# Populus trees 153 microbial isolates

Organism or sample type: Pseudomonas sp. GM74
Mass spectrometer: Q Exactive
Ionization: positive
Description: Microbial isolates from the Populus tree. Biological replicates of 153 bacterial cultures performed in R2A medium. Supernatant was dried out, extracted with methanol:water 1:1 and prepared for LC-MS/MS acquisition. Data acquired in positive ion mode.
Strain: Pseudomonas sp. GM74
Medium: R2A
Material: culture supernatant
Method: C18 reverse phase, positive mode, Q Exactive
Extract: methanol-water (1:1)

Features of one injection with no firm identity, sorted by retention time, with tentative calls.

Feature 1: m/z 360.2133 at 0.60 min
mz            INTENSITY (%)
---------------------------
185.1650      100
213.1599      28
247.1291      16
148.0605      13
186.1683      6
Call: Ion C16H30N3O6+, likely [M+H]+ of C16H29N3O6; structure open. Likely class: Polypeptides.
Candidates for C16H29N3O6 [M+H]+, with the chance of each: Leu-Val-Glu, CC(C)CC(N)C(=O)NC(C(=O)NC(CCC(=O)O)C(=O)O)C(C)C: 0.07; Ile-Val-Glu, CCC(C)C(N)C(=O)NC(C(=O)NC(CCC(=O)O)C(=O)O)C(C)C: 0.05; other: 0.88
Assigned peaks: 247.1291 = C10H19N2O5+; 213.1599 = C11H21N2O2+; 185.1650 = C10H21N2O+; 148.0605 = C5H10NO4+

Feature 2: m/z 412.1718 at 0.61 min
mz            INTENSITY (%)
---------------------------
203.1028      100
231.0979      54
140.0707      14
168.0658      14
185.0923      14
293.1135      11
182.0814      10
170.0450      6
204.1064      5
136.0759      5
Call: [M+H]+ of C18H25N3O8; a weak lead is Thr-Glu-Tyr, CC(O)C(N)C(=O)NC(CCC(=O)O)C(=O)NC(Cc1ccc(O)cc1)C(=O)O or something close to it.
Candidates for C18H25N3O8 [M+H]+, with the chance of each: Thr-Glu-Tyr, CC(O)C(N)C(=O)NC(CCC(=O)O)C(=O)NC(Cc1ccc(O)cc1)C(=O)O: 0.25; other: 0.75
Assigned peaks: 293.1135 = C14H17N2O5+; 231.0979 = C9H15N2O5+; 203.1028 = C8H15N2O4+; 185.0923 = C8H13N2O3+; 182.0814 = C9H12NO3+; 170.0450 = C7H8NO4+; 168.0658 = C8H10NO3+; 140.0707 = C7H10NO2+; 136.0759 = C8H10NO+

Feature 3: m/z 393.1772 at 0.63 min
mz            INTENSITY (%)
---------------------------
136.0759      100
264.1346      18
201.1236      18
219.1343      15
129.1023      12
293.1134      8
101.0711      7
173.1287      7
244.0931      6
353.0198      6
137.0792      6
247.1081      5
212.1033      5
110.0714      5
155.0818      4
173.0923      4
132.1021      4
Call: Ion C18H25N4O6+, likely [M+H]+ of C18H24N4O6; structure open. This scan alone may not settle the call.
Assigned peaks: 293.1134 = C14H17N2O5+; 264.1346 = C13H18N3O3+; 247.1081 = C13H15N2O3+; 244.0931 = C9H14N3O5+; 219.1343 = C9H19N2O4+; 212.1033 = C9H14N3O3+; 201.1236 = C9H17N2O3+; 173.1287 = C8H17N2O2+; 173.0923 = C7H13N2O3+; 155.0818 = C7H11N2O2+; 136.0759 = C8H10NO+; 132.1021 = C6H14NO2+; 110.0714 = C5H8N3+; 101.0711 = C4H9N2O+
